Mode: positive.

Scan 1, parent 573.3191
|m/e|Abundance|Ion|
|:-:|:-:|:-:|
|105.034|0.352|C7H5O+|
|209.130|0.169||
|225.125|0.159||
|253.191|0.267|C14H25N2O2+|
|267.175|0.172|C19H23O+|
|281.189|1.000|C20H25O+|
|282.189|0.154|C12H28NO6+|
|295.166|0.371||
|296.169|0.204|C12H26NO7+|
|299.201|0.812|C20H27O2+|
|313.181|0.444|C20H25O3+|
|317.210|0.153|C20H29O3+|
|331.195|0.188||
|373.235|0.273||
|433.255|0.211||
|453.230|0.171|C27H33O6+ loss of C4H12N2O2|
|537.281|0.471||
|573.314|0.213|C31H45N2O8+ (precursor)|
ID: Tentative composition C31H45N2O8+. This ion alone may not settle the call. Observed at 8.4 min.

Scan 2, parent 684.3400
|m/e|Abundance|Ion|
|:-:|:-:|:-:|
|124.039|0.780|C6H6NO2+|
|171.117|0.103|C13H15+|
|173.132|0.094|C13H17+|
|223.146|0.105|C17H19+|
|251.180|0.248|C19H23+|
|269.188|0.181|C19H25O+|
|279.174|1.000|C20H23O+|
|280.177|0.239||
|297.185|0.494|C20H25O2+|
|298.188|0.139||
|339.196|0.169|C22H27O3+|
|353.212|0.112||
|402.203|0.140||
|413.231|0.297|C25H33O5+|
|420.215|0.198|C26H30NO4+|
|536.262|0.276|C31H38NO7+ loss of C6H12O4|
|554.272|0.143|C31H40NO8+ loss of C6H10O3|
|684.335|0.461|C37H50NO11+ (precursor)|
ID: C37H50NO11+; most likely C37H49NO11 as [M+H]+. No structure assigned. Observed at 8.6 min.

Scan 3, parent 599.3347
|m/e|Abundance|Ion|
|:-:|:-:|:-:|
|105.032|0.486|C7H5O+|
|106.039|0.177||
|123.079|0.188|C8H11O+|
|171.117|0.221|C13H15+|
|173.095|0.203|C12H13O+|
|211.142|0.272|C11H19N2O2+|
|225.174|0.177||
|239.136|0.182||
|243.147|0.187|C15H19N2O+|
|253.200|0.342||
|271.206|0.365|C19H27O+|
|281.187|0.935||
|295.171|0.470||
|299.197|1.000||
|300.200|0.232||
|317.217|0.296||
|331.194|0.432||
|523.274|0.352||
ID: Tentative composition C33H47N2O8+. This ion alone may not settle the call. Observed at 8.7 min.

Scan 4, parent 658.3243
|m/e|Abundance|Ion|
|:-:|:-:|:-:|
|88.076|0.162||
|105.032|0.090|C7H5O+|
|134.060|0.150||
|209.132|0.078|C16H17+|
|251.181|0.263|C19H23+|
|269.191|0.219|C19H25O+|
|279.174|1.000|C20H23O+|
|280.178|0.174||
|297.185|0.595|C20H25O2+|
|298.190|0.156||
|315.200|0.078||
|329.211|0.109|C21H29O3+|
|339.194|0.284|C22H27O3+|
|357.206|0.157|C22H29O4+|
|399.216|0.552|C24H31O5+|
|400.221|0.126||
|417.227|0.080||
|521.254|0.150|C31H37O7+ loss of C4H11NO4|
ID: Tentative composition C35H48NO11+. Observed at 8.8 min.

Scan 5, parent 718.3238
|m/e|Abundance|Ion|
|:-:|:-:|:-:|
|105.033|0.135|C7H5O+|
|124.039|0.958|C6H6NO2+|
|251.179|0.390|C19H23+|
|269.191|0.205|C19H25O+|
|279.176|1.000|C20H23O+|
|280.177|0.294||
|297.183|0.562|C20H25O2+|
|339.193|0.109|C22H27O3+|
|353.211|0.149|C23H29O3+|
|402.205|0.150|C26H28NO3+|
|413.230|0.249||
|414.241|0.108|C28H32NO2+|
|420.218|0.116||
|494.256|0.103||
|536.264|0.346||
|537.265|0.144||
|554.274|0.119||
|718.324|0.601|C40H48NO11+ (precursor)|
ID: C40H48NO11+; most likely C40H47NO11 as [M+H]+. No structure assigned. Observed at 8.9 min.

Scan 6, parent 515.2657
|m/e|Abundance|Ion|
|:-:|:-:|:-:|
|175.074|0.054|C11H11O2+|
|201.091|0.086|C13H13O2+|
|237.122|0.056||
|253.124|0.120|C17H17O2+|
|267.173|0.277|C19H23O+|
|268.172|0.044||
|273.107|0.092||
|277.156|0.159|C20H21O+|
|295.168|1.000|C20H23O2+|
|296.175|0.173||
|296.206|0.045||
|313.181|0.368|C20H25O3+|
|314.175|0.054||
|327.197|0.055||
|337.183|0.135|C15H29O8+ loss of C14H10|
|355.193|0.193|C22H27O4+ loss of C7H12O4|
|453.329|0.090||
|515.269|0.046||
ID: C29H39O8+; most likely C29H38O8 as [M+H]+. No structure assigned. Observed at 8.9 min.

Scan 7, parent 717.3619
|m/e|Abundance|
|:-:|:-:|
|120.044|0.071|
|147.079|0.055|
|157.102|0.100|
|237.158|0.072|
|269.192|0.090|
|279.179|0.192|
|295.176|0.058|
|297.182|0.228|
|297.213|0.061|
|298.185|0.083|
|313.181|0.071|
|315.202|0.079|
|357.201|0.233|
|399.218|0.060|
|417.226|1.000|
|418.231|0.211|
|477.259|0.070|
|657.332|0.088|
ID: Formula candidates: C30H57N2O17+ (100% of fragment height). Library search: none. Observed at 9.0 min.

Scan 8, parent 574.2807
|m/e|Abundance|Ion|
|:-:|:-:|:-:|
|105.033|0.244|C7H5O+|
|173.097|0.135|C12H13O+|
|191.107|0.157|C12H15O2+|
|199.110|0.078|C14H15O+|
|211.112|0.104|C15H15O+|
|225.127|0.123|C16H17O+|
|249.165|0.186|C19H21+|
|253.126|0.093|C10H21O7+|
|253.156|0.071|C18H21O+|
|267.174|0.465|C19H23O+|
|268.176|0.070||
|277.159|0.179|C20H21O+|
|285.187|0.146|C19H25O2+|
|295.170|1.000|C20H23O2+|
|296.174|0.266||
|313.179|0.967|C20H25O3+|
|314.179|0.177||
|417.207|0.375|C27H29O4+ loss of C7H11NO3|
ID: Tentatively Ingenol 3,20-dibenzoate, CC1=CC23C(=O)C(C=C(COC(=O)c4ccccc4)C(O)C2(O)C1OC(=O)c1ccccc1)C1C(CC3C)C1(C)C or a related isomer (C34H36O7, [M+NH4]+). Class: Prenol lipids. Observed at 9.1 min.
Chance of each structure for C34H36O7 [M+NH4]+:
- Ingenol 3,20-dibenzoate, CC1=CC23C(=O)C(C=C(COC(=O)c4ccccc4)C(O)C2(O)C1OC(=O)c1ccccc1)C1C(CC3C)C1(C)C: 11%
- none of these: 89%

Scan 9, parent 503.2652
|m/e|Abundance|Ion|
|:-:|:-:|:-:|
|133.102|0.159|C10H13+|
|223.150|0.080|C17H19+|
|224.155|0.079||
|225.128|0.114|C16H17O+|
|225.161|0.091|C17H21+|
|237.163|0.161|C18H21+|
|253.157|0.173|C18H21O+|
|265.159|0.137|C19H21O+|
|267.176|0.462|C19H23O+|
|268.179|0.084||
|277.156|0.150|C20H21O+|
|295.170|1.000|C20H23O2+|
|296.175|0.231||
|313.181|0.241|C20H25O3+ loss of C8H14O5|
|355.188|0.167|C22H27O4+ loss of C6H12O4|
|383.220|0.185|C24H31O4+ loss of C4H8O4|
|443.240|0.080|C26H35O6+ loss of C2H4O2|
|503.262|0.477|C28H39O8+ (precursor)|
ID: Composition C28H39O8+; not identified further. Class: Prenol lipids. A better scan would help confirm this. Observed at 9.1 min.

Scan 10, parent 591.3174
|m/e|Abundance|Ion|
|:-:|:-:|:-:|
|133.102|0.194|C10H13+|
|195.117|0.139|C15H15+|
|225.126|0.083|C16H17O+|
|225.164|0.103|C17H21+|
|237.165|0.220|C18H21+|
|249.162|0.071|C19H21+|
|253.158|0.372|C18H21O+|
|265.159|0.141|C19H21O+|
|267.175|0.454|C19H23O+|
|268.179|0.074||
|277.161|0.122||
|285.186|0.087|C19H25O2+|
|295.168|1.000|C20H23O2+|
|296.172|0.123||
|311.164|0.068|C20H23O3+|
|313.180|0.203|C20H25O3+|
|355.191|0.145|C22H27O4+|
|383.220|0.111|C24H31O4+|
ID: C32H47O10+; most likely C32H46O10 as [M+H]+. No structure assigned. Observed at 9.2 min.

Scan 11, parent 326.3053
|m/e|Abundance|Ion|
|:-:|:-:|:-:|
|81.069|0.017|C6H9+|
|83.089|0.027||
|95.082|0.035||
|97.099|0.025||
|98.986|0.017||
|101.096|0.016|C6H13O+|
|109.100|0.019|C8H13+|
|121.102|0.038|C9H13+|
|165.168|0.041||
|182.074|0.018||
|217.164|0.017||
|247.245|0.049||
|265.252|0.060|C18H33O+ loss of C2H7NO|
|267.168|0.025||
|271.878|0.020||
|308.291|0.029|C20H38NO+ loss of H2O|
|309.278|0.183|C20H37O2+ loss of NH3|
|326.306|1.000|C20H40NO2+ (precursor)|
ID: C20H40NO2+; most likely C20H39NO2 as [M+H]+. No structure assigned. Observed at 9.6 min.

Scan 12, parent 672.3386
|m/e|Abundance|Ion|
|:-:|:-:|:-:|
|105.034|0.184|C7H5O+|
|209.133|0.088|C16H17+|
|223.148|0.127|C17H19+|
|251.179|0.297|C19H23+|
|269.190|0.181|C19H25O+|
|279.175|1.000|C20H23O+|
|280.177|0.215||
|297.184|0.771|C20H25O2+|
|298.189|0.131||
|315.196|0.085|C20H27O3+|
|339.194|0.175|C22H27O3+|
|353.212|0.158||
|371.220|0.141|C23H31O4+|
|413.232|0.466||
|414.237|0.122||
|473.253|0.077|C27H37O7+ loss of C9H13NO4|
|535.270|0.183|C32H39O7+ loss of C4H11NO4|
|536.275|0.081||
ID: C36H50NO11+; most likely C36H46O11 as [M+NH4]+. No structure assigned. Observed at 9.6 min.
Chance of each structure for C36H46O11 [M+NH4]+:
- Euphorbiaproliferin I, CCC(=O)OC1C(C)CC2(OC(C)=O)C1C(OC(C)=O)C13COC(C)(C2OC(=O)c2ccccc2)C1C1C(CC3OC(C)=O)C1(C)C: 12%
- none of these: 88%

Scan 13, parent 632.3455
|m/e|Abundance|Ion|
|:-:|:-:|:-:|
|83.049|0.994|C5H7O+|
|95.048|0.242|C6H7O+|
|161.097|0.193|C11H13O+|
|225.127|0.131|C16H17O+|
|229.158|0.153|C16H21O+|
|239.142|0.155|C17H19O+|
|249.169|0.129|C12H25O5+|
|253.159|0.117|C18H21O+|
|267.173|0.543|C19H23O+|
|285.184|0.180|C19H25O2+|
|295.169|0.543|C20H23O2+|
|296.171|0.117||
|313.178|0.552|C20H25O3+|
|355.191|0.161|C22H27O4+|
|515.263|1.000|C29H39O8+ loss of C5H11NO2|
|516.266|0.254||
|555.294|0.787|C32H43O8+ loss of C2H7NO2|
|556.297|0.234||
ID: Tentatively CC=C(C)C(=O)OC1C(C)C(=O)C23CC(C)C(OC(C)=O)C2(C=C(C)C(OC(C)=O)C(OC(=O)C(C)=CC)C2C1C2(C)C)O3 or a related isomer (C34H46O10, [M+NH4]+). Class: Prenol lipids. Observed at 9.7 min.

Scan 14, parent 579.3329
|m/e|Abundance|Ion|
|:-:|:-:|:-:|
|107.048|0.053|C7H7O+|
|191.143|0.210|C13H19O+|
|265.162|0.043|C12H25O6+|
|293.152|0.122|C20H21O2+|
|294.154|0.039||
|311.163|1.000|C20H23O3+|
|312.166|0.178||
|329.173|0.179|C20H25O4+|
|353.173|0.040|C22H25O4+|
|371.187|0.037||
ID: Tentative composition C35H47O7+. Observed at 10.0 min.

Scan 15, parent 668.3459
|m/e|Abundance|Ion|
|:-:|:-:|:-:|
|173.096|0.103|C12H13O+|
|223.148|0.090|C17H19+|
|235.146|0.120|C18H19+|
|251.142|0.148|C18H19O+|
|263.143|0.360|C19H19O+|
|265.157|0.342|C19H21O+|
|275.142|0.118|C20H19O+|
|281.150|0.088|C19H21O2+|
|283.168|0.126|C19H23O2+|
|293.153|1.000|C20H21O2+|
|294.157|0.193||
|311.165|0.349|C20H23O3+|
|312.169|0.086||
|381.206|0.418|C24H29O4+|
|382.207|0.110||
|415.189|0.168|C27H27O4+|
|441.227|0.122|C26H33O6+|
|529.278|0.107|C30H41O8+ loss of C7H9NO2|
ID: C37H50NO10+; most likely C37H46O10 as [M+NH4]+. No structure assigned. Class: Prenol lipids. Observed at 10.2 min.

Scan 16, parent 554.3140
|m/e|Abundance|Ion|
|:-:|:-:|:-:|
|107.049|0.078|C7H7O+|
|147.080|0.096|C10H11O+|
|177.128|0.150|C12H17O+|
|253.121|0.107|C17H17O2+|
|267.137|0.058|C18H19O2+|
|267.173|0.061|C19H23O+|
|277.160|0.038||
|295.169|0.152|C20H23O2+|
|296.169|0.030||
|313.179|1.000|C20H25O3+|
|314.182|0.223||
ID: C32H44NO7+; most likely C32H40O7 as [M+NH4]+. No structure assigned. Observed at 10.2 min.

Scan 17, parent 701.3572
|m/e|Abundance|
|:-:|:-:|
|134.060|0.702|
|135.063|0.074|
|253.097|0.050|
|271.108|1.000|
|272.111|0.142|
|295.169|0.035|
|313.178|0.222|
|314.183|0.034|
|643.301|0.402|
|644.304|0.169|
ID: Formula candidates: C42H48F3N2O4+ (100% of fragment height). The first would be C42H47F3N2O4 as [M+H]+. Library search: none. Observed at 10.8 min.

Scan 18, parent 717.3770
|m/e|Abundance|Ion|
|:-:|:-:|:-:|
|113.099|0.080||
|115.058|0.193||
|116.060|0.071||
|124.040|0.089|C6H6NO2+|
|125.054|0.074|C2H9N2O4+|
|143.096|0.090||
|196.130|0.076||
|199.145|0.078|C10H19N2O2+|
|210.103|0.072||
|283.162|0.078||
|293.155|0.162|C20H21O2+|
|294.152|0.123|C12H24NO7+|
|311.183|0.097||
|587.289|0.079||
|609.851|0.071||
|659.434|0.091||
|703.344|0.087||
|717.372|1.000||
ID: Composition C41H53N2O9+; not identified further. This ion alone may not settle the call. Observed at 11.6 min.

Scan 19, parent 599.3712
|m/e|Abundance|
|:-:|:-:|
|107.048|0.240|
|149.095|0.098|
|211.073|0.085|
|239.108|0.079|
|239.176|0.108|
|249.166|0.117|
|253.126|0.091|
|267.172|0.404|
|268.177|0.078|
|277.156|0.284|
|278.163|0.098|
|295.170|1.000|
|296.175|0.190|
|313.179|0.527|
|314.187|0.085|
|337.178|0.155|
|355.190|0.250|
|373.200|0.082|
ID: Formula candidates: C32H56O8P+ (100% of fragment height). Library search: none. Observed at 11.7 min.

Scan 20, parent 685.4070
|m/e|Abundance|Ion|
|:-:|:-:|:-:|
|88.079|0.160||
|98.102|0.110||
|107.055|0.140||
|133.086|0.272||
|177.129|0.580||
|190.994|0.115|C4H3N2O7+|
|197.096|0.121|C14H13O+|
|255.224|0.128||
|293.158|0.238|C13H25O7+|
|294.164|0.131||
|311.164|0.394|C20H23O3+|
|312.162|0.468||
|313.168|0.122||
|353.176|0.189||
|626.501|0.166||
|643.547|0.211||
|683.310|0.125||
|685.406|1.000|C38H57N2O9+ (precursor)|
ID: Composition C38H57N2O9+; not identified further. This ion alone may not settle the call. Observed at 11.8 min.

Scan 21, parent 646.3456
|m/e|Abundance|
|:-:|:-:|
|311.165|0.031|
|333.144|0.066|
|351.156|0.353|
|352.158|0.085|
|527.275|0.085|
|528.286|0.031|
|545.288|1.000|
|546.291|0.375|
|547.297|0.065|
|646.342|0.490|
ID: Formula candidates: C31H52NO13+ (100% of fragment height). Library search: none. Observed at 12.0 min.

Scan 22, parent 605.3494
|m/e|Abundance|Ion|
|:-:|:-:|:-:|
|107.049|0.462|C7H7O+|
|175.076|0.154|C11H11O2+|
|177.127|1.000|C12H17O+|
|178.129|0.135||
|195.116|0.098|C15H15+|
|201.089|0.136|C13H13O2+|
|227.108|0.149|C15H15O2+|
|237.166|0.113||
|247.147|0.098|C19H19+|
|265.158|0.282|C19H21O+|
|275.140|0.170|C20H19O+|
|283.168|0.101|C19H23O2+|
|293.153|0.752|C20H21O2+|
|294.159|0.098||
|311.165|0.501|C20H23O3+|
|312.168|0.119||
|505.298|0.087|C32H41O5+ loss of C5H8O2|
|605.345|0.254|C37H49O7+ (precursor)|
ID: Tentative composition C37H49O7+. Observed at 12.0 min.

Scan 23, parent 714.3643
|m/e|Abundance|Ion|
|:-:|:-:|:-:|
|115.054|0.712|C9H7+|
|116.056|0.076||
|131.048|0.084|C9H7O+|
|161.097|0.209|C11H13O+|
|189.092|0.073|C12H13O2+|
|209.096|0.496|C15H13O+|
|227.107|0.117|C15H15O2+|
|249.115|0.079||
|265.159|0.190|C19H21O+|
|275.139|0.080||
|283.169|0.169|C19H23O2+|
|293.152|0.425|C20H21O2+|
|294.159|0.106||
|311.164|1.000|C20H23O3+|
|312.168|0.184||
|353.177|0.075||
|637.317|0.182|C40H45O7+ loss of C2H7NO2|
|638.318|0.081||
ID: C42H52NO9+; most likely C42H48O9 as [M+NH4]+. No structure assigned. Observed at 12.1 min.

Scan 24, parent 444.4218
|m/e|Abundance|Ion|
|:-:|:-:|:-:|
|95.085|0.081|C7H11+|
|109.103|0.185||
|135.118|0.081|C10H15+|
|137.132|0.077|C10H17+|
|163.148|0.127|C12H19+|
|189.162|0.079|C14H21+|
|191.180|0.467|C14H23+|
|192.182|0.093||
|203.175|0.078||
|207.174|0.102|C14H23O+|
|217.199|0.114||
|219.210|0.283|C16H27+|
|382.299|0.119||
|409.384|0.358|C30H49+ loss of H2O + NH3|
|425.378|0.135||
|427.394|1.000|C30H51O+ loss of NH3|
|428.391|0.168|C29H50NO+ loss of CH4|
|444.420|0.193|C30H54NO+ (precursor)|
ID: Tentative composition C30H54NO+. This ion alone may not settle the call. Observed at 12.5 min.

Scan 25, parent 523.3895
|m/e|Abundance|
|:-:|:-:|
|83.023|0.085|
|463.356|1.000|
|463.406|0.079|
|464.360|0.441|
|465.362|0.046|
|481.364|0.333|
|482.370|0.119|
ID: By mass alone: 83.023 C3H3N2O+. Formula candidates: C33H51N2O3+ (82% of fragment height). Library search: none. Observed at 12.8 min.

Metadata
Instrument: Maxis II q-TOF
Preparation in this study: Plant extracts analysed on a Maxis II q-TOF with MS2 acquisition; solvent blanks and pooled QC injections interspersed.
Run type: pooled QC
Dataset: Various plant parts
